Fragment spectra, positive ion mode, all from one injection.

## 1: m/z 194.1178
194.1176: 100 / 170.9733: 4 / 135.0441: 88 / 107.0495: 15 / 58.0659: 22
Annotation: Tentatively (4-carboxyphenyl)methyl-trimethylazanium, C[N+](C)(C)Cc1ccc(C(=O)O)cc1 or a related isomer (C11H16NO2, [M]+). Confidence 0.52. Elutes at 2.7 min.
Possible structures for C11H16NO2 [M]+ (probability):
(4-carboxyphenyl)methyl-trimethylazanium, C[N+](C)(C)Cc1ccc(C(=O)O)cc1 (0.48)
(3-carboxyphenyl)methyl-trimethylazanium, C[N+](C)(C)Cc1cccc(C(=O)O)c1 (0.06)
none of these (0.46)
Peak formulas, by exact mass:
194.1176 = precursor
135.0441 = C8H7O2+
107.0495 = C7H7O+
58.0659 = C3H8N+

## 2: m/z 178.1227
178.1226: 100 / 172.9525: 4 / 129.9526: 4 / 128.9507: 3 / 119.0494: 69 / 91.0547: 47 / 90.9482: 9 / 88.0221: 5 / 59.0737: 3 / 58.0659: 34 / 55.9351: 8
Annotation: Likely formula C11H15NO ([M+H]+, ion C11H16NO+). A better scan would help confirm this. Confidence 0.84. Elutes at 2.6 min.
Peak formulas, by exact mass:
178.1226 = precursor
119.0494 = C8H7O+
91.0547 = C7H7+
58.0659 = C3H8N+

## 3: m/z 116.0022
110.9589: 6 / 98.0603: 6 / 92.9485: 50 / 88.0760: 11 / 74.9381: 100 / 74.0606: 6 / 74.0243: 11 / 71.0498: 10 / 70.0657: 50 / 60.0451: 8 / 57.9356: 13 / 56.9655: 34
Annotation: Formula: undetermined. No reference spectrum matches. Elutes at 2.7 min.

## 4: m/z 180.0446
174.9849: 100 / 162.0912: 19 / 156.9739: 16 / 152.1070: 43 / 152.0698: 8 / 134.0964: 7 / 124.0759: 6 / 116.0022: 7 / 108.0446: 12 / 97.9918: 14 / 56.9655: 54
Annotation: Formula: undetermined. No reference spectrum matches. Elutes at 2.7 min.

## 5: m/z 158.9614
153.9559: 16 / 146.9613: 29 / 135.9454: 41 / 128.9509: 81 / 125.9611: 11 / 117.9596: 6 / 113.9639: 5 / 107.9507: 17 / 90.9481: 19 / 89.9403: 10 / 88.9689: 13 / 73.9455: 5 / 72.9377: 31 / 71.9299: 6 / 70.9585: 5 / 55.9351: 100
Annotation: Likely inorganic or metal-containing ion. Confidence 0.80. Elutes at 2.6 min.

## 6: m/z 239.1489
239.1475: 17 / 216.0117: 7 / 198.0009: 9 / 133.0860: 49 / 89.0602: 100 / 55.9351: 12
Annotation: Likely pentaethylene glycol, OCCOCCOCCOCCOCCO (C10H22O6, [M+H]+). Class: Organooxygen compounds. Confidence 0.80. Elutes at 2.7 min.
Possible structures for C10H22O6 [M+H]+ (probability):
pentaethylene glycol, OCCOCCOCCOCCOCCO (0.80)
none of these (0.20)
Peak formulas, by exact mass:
239.1475 = precursor
133.0860 = C6H13O3+ (piece *CCOCCOCCO)
89.0602 = C4H9O2+ (piece *CCOCCO)

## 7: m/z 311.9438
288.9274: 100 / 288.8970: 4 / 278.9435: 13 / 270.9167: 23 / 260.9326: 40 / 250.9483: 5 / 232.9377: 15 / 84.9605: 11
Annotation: Likely inorganic or metal-containing ion. Confidence 0.80. Elutes at 2.6 min.

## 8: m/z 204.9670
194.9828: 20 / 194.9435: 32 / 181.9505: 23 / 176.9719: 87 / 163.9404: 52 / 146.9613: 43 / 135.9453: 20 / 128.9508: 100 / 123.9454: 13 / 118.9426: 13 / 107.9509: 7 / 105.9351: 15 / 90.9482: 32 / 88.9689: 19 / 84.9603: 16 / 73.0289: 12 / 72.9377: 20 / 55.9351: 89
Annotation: Likely inorganic or metal-containing ion. Confidence 0.80. Elutes at 2.6 min.

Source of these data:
Acquired on: Q Exactive
Preparation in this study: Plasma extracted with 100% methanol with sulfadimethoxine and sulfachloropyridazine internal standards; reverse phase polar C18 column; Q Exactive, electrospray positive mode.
Run details: method: polar C18, positive mode, Q Exactive; run type: standard
Study: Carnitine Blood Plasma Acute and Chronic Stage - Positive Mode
